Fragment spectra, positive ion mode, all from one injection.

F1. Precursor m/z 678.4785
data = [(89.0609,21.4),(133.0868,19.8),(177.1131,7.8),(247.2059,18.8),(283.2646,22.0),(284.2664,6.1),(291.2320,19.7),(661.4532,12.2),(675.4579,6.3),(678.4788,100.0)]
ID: Ion C35H68NO11+, likely [M+NH4]+ of C35H64O11; structure open. Eluted at 381 s.

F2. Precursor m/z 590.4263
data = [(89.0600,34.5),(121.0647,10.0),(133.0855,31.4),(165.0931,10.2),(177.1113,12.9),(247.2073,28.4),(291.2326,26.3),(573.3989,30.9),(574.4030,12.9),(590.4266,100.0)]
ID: [M+NH4]+ of C31H56O9; a weak lead is CCCCCCCCCc1ccc(OCCOCCOCCOCCOCCOCCOCCOCCO)cc1 or something close to it. (p = 0.50). Eluted at 382 s.
Assigned peaks: 121.0647 C8H9O+; 291.2326 C19H31O2+; 573.3989 C31H57O9+ (NH3 lost); 590.4266 C31H60NO9+ precursor
Candidates for C31H56O9 [M+NH4]+, with the chance of each: CCCCCCC(C)(C)c1ccc(OCCOCCOCCOCCOCCOCCOCCOCCO)cc1 (0.19); CCCCCCCCCc1ccc(OCCOCCOCCOCCOCCOCCOCCOCCO)cc1 (0.18); not listed (0.63)

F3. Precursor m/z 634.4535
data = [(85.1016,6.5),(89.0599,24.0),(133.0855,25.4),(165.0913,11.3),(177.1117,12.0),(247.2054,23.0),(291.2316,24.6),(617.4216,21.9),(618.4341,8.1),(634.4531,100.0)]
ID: Tentatively Nonoxynol-9, CCCCCCCCCc1ccc(OCCOCCOCCOCCOCCOCCOCCOCCOCCO)cc1 (C33H60O10, [M+NH4]+). Likely class: Phenol ethers. (p = 0.51). Eluted at 383 s.
Assigned peaks: 85.1016 C6H13+; 89.0599 C4H9O2+; 133.0855 C6H13O3+; 165.0913 C10H13O2+; 177.1117 C8H17O4+; 247.2054 C17H27O+; 291.2316 C19H31O2+; 634.4531 C33H64NO10+ precursor
Candidates for C33H60O10 [M+NH4]+, with the chance of each: Nonoxynol-9, CCCCCCCCCc1ccc(OCCOCCOCCOCCOCCOCCOCCOCCOCCO)cc1 (0.51); CCC(C)CCC(CC)c1ccc(OCCOCCOCCOCCOCCOCCOCCOCCOCCO)cc1 (0.07); CCC(C)CC(C)(CC)c1ccc(OCCOCCOCCOCCOCCOCCOCCOCCOCCO)cc1 (0.06); CCCCCCC(C)(C)c1ccc(OCCOCCOCCOCCOCCOCCOCCOCCOCCO)cc1 (0.05); not listed (0.31)

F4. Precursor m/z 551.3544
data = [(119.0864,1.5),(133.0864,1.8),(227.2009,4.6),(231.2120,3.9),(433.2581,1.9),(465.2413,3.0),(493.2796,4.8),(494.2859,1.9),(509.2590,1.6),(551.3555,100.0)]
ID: Tentative composition C29H52NaO8+. Another ion of the same compound would help confirm this. (p = 0.64). Eluted at 383 s.
Assigned peaks: 119.0864 C9H11+; 227.2009 C14H27O2+; 231.2120 C17H27+; 433.2581 C23H38NaO6+ (C6H14O2 lost); 493.2796 C25H42NaO8+ (C4H10 lost); 494.2859 C25H43NaO8+•; 551.3555 C29H52NaO8+ precursor

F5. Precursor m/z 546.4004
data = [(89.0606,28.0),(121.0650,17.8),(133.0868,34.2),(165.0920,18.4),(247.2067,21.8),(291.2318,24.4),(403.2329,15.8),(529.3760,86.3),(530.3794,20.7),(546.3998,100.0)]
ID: [M+NH4]+ of C29H52O8; a weak lead is CCCCCCCCCc1ccc(OCCOCCOCCOCCOCCOCCOCCO)cc1 or something close to it. (p = 0.52). Eluted at 383 s.
Assigned peaks: 121.0650 C8H9O+; 165.0920 C10H13O2+; 247.2067 C17H27O+; 291.2318 C19H31O2+; 403.2329 C20H35O8+ (C9H21N lost); 529.3760 C29H53O8+ (NH3 lost); 546.3998 C29H56NO8+ precursor
Candidates for C29H52O8 [M+NH4]+, with the chance of each: CCCCCCC(C)(C)c1ccc(OCCOCCOCCOCCOCCOCCOCCO)cc1 (0.21); CCCCCCCCCc1ccc(OCCOCCOCCOCCOCCOCCOCCO)cc1 (0.12); not listed (0.67)

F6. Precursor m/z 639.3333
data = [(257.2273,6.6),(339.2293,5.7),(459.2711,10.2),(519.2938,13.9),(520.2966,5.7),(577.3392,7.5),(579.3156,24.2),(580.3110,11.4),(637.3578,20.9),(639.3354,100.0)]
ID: Tentative composition C31H52NaO12+. A better scan would help confirm this. (p = 0.79). Eluted at 389 s.
Assigned peaks: 257.2273 C19H29+; 339.2293 C21H32NaO2+; 459.2711 C25H40NaO6+ (C6H12O6 lost); 519.2938 C27H44NaO8+ (C4H8O4 lost); 579.3156 C29H48NaO10+ (C2H4O2 lost); 639.3354 C31H52NaO12+ precursor

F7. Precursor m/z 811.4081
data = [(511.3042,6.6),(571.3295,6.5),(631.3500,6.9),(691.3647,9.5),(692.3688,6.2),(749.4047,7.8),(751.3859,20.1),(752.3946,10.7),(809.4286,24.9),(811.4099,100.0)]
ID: Tentative composition C39H64NaO16+. A better scan would help confirm this. Eluted at 391 s.

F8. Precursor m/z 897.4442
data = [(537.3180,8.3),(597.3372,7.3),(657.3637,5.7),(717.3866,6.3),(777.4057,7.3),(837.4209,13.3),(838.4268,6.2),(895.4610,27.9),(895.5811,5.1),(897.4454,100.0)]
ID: Tentative composition C43H70NaO18+. A better scan would help confirm this. Eluted at 392 s.

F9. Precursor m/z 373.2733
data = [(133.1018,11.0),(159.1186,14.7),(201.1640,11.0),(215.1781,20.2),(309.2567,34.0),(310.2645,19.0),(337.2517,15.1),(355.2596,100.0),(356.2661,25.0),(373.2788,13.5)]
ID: Composition C24H37O3+; not identified further. A better scan would help confirm this. Eluted at 393 s.

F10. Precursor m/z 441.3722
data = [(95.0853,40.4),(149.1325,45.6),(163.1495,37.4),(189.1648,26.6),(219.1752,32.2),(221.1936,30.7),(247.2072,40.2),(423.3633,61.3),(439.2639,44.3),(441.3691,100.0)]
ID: Small ions: 149.1325 C11H17+, 95.0853 C7H11+. Eluted at 394 s.

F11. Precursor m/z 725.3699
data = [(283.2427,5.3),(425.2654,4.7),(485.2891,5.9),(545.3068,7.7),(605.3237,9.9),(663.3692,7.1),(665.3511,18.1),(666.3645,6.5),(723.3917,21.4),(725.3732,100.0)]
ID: Tentative composition C35H58NaO14+. A better scan would help confirm this. Eluted at 395 s.

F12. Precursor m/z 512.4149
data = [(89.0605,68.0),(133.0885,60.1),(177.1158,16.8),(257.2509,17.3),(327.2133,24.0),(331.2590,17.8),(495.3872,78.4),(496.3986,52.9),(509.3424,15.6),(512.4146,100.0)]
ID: Composition C26H58NO8+; not identified further. A better scan would help confirm this. Eluted at 395 s.

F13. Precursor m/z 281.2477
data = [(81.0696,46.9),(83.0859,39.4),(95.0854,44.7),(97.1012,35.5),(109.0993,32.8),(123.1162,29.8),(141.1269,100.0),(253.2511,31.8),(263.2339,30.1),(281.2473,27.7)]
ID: Composition C18H33O2+; not identified further. A better scan would help confirm this. (p = 0.98). Eluted at 397 s.
Assigned peaks: 81.0696 C6H9+; 83.0859 C6H11+ (C12H22O2 lost); 95.0854 C7H11+ (C11H22O2 lost); 97.1012 C7H13+ (C11H20O2 lost); 123.1162 C9H15+ (C9H18O2 lost); 141.1269 C9H17O+ (C9H16O lost); 281.2473 C18H33O2+ precursor

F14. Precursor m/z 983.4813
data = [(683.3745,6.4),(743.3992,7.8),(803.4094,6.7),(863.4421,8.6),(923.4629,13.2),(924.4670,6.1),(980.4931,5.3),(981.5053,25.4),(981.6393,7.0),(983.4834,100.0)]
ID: Tentative composition C47H76NaO20+. (p = 0.79). Eluted at 397 s.
Assigned peaks: 743.3992 C39H60NaO12+; 803.4094 C39H63O17+ (C8H13NaO3 lost); 923.4629 C45H72NaO18+ (C2H4O2 lost); 983.4834 C47H76NaO20+ precursor

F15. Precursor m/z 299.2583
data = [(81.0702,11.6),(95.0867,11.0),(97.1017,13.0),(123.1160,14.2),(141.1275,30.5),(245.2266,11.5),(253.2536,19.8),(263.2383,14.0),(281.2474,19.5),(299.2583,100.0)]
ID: Ion C18H35O3+, likely [M+H]+ of C18H34O3; structure open. Likely class: Fatty Acyls. (p = 0.88). Eluted at 397 s.
Assigned peaks: 81.0702 C6H9+; 97.1017 C7H13+; 141.1275 C9H17O+ (C9H18O2 lost); 245.2266 C18H29+ (3 H2O lost); 253.2536 C17H33O+ (CH2O2 lost); 281.2474 C18H33O2+ (H2O lost); 299.2583 C18H35O3+ precursor
Candidates for C18H34O3 [M+H]+, with the chance of each: 10-Oxooctadecanoic acid, CCCCCCCCC(=O)CCCCCCCCC(=O)O (0.26); FA 18:1+1O, CCCCCCCCC1OC1CCCCCCCC(=O)O (0.05); not listed (0.69)

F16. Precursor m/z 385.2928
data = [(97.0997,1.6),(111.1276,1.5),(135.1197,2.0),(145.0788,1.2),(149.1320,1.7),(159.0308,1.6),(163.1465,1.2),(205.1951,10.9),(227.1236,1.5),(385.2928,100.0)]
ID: Unknown. Eluted at 398 s.

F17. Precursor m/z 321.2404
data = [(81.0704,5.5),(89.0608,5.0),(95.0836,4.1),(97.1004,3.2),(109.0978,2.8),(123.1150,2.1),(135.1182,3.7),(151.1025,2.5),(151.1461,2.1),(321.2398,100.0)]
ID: Tentative composition C18H34NaO3+. Eluted at 398 s.

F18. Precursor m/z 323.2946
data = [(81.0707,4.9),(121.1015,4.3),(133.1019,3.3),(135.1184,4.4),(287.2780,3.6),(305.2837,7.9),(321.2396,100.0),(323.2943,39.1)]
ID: Composition C21H39O2+; not identified further. A better scan would help confirm this. Some main peaks are unassigned, so the spectrum may be mixed. Eluted at 399 s.

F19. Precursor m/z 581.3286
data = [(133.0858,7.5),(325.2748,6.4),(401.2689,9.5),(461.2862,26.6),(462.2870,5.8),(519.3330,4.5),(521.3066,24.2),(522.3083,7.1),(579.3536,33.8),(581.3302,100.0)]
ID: Tentative composition C29H50NaO10+. A better scan would help confirm this. Eluted at 400 s.

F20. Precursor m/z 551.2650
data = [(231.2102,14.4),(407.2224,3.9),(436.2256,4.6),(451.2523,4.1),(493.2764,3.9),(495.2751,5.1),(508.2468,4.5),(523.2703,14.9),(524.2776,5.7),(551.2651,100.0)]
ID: Neutral losses: CO to 523.2703. Eluted at 401 s.

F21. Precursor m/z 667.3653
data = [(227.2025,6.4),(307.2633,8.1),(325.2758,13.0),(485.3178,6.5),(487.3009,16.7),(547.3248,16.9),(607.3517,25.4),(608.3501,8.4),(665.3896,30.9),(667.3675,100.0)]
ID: Neutral losses: C6H12O6 to 487.3009. Eluted at 401 s.

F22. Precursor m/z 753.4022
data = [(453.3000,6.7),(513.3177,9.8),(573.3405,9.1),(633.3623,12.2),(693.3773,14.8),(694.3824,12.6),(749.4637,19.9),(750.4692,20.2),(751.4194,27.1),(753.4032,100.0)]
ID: Neutral losses: C6H12O6 to 573.3405. Eluted at 402 s.

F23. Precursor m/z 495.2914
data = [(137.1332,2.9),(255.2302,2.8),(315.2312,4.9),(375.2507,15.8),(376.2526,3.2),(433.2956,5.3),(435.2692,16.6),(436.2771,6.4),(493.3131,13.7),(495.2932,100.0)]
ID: Tentative composition C25H44NaO8+. A better scan would help confirm this. Eluted at 402 s.

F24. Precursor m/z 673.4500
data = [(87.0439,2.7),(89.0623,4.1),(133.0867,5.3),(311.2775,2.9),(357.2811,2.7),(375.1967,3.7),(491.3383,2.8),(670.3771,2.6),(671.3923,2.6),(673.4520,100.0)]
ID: Tentative composition C36H65O11+. A better scan would help confirm this. Eluted at 402 s.

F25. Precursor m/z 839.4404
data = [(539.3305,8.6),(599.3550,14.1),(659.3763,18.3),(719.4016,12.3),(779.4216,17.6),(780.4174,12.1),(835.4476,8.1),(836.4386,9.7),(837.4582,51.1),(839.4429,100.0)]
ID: Tentative composition C41H68NaO16+. A better scan would help confirm this. Eluted at 403 s.

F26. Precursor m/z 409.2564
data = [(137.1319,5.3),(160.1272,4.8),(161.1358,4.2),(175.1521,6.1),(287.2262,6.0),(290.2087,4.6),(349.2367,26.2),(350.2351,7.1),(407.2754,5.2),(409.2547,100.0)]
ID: Tentative composition C21H38NaO6+. A better scan would help confirm this. Eluted at 404 s.

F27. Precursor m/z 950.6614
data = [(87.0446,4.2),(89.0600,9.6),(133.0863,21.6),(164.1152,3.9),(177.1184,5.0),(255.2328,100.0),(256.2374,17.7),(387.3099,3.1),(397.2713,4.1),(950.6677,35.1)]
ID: Small ions: 133.0863 C6H13O3+, 89.0600 C4H9O2+. Commonly read as 133.0863 (polyethylene glycol unit), though other structures fit. Eluted at 404 s.

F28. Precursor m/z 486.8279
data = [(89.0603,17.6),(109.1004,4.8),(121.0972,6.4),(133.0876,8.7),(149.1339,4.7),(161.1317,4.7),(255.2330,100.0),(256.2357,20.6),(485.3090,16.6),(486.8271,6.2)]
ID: Small ions: 121.0972 C4H13N2O2+, 89.0603 C4H9O2+. Commonly read as 89.0603 (polyethylene glycol unit), though other structures fit. Eluted at 404 s.

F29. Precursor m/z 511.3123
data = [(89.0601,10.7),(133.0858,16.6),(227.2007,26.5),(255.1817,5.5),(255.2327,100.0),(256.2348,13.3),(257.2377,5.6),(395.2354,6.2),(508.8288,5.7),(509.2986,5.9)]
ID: Small ions: 133.0858 C6H13O3+, 89.0601 C4H9O2+. Commonly read as 133.0858 (polyethylene glycol unit), though other structures fit. Eluted at 405 s.

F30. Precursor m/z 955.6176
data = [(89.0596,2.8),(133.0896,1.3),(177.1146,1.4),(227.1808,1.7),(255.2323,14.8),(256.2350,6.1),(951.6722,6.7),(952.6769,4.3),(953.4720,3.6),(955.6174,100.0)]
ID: Composition C46H92NaO18+; not identified further. Another ion of the same compound would help confirm this. Eluted at 405 s.

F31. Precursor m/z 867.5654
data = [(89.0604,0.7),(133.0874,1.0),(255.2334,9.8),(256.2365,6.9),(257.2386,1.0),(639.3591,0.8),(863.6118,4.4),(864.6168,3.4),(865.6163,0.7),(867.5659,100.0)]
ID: Tentative composition C42H84NaO16+. Another ion of the same compound would help confirm this. Eluted at 407 s.

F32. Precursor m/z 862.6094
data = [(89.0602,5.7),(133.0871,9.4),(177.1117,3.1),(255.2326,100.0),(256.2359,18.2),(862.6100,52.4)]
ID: Likely CCCCCCCCCCCCCC(=O)OCCOCCOCCOCCOCCOCCOCCOCCOCCOCCOCCOCCOCCOCCO or a close isomer (C42H84O16, [M+NH4]+). Likely class: Fatty Acyls. (p = 0.78). Eluted at 407 s.
Assigned peaks: 89.0602 C4H9O2+; 133.0871 C6H13O3+; 255.2326 C16H31O2+; 862.6100 C42H88NO16+ precursor
Candidates for C42H84O16 [M+NH4]+, with the chance of each: CCCCCCCCCCCCCC(=O)OCCOCCOCCOCCOCCOCCOCCOCCOCCOCCOCCOCCOCCOCCO (0.78); not listed (0.22)

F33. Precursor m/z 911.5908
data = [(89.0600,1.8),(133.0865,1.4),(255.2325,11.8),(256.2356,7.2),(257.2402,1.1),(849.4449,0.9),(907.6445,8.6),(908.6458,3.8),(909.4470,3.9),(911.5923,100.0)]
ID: Likely CCCCCCCCCCCCCC(=O)OCCOCCOCCOCCOCCOCCOCCOCCOCCOCCOCCOCCOCCOCCOCCO or a close isomer (C44H88O17, [M+Na]+). Eluted at 407 s.

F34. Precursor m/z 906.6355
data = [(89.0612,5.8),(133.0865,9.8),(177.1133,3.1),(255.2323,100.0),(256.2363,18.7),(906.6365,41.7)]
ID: Tentative composition C44H92NO17+. Another ion of the same compound would help confirm this. (p = 0.74). Eluted at 407 s.
Assigned peaks: 133.0865 C6H13O3+; 255.2323 C16H31O2+; 906.6365 C44H92NO17+ precursor

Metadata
Species: Homo sapiens
Instrument: maXis impact HD
This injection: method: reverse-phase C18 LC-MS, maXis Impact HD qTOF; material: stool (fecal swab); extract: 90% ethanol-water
Dataset: American Gut Phase 1 - Metabolomics
Accession: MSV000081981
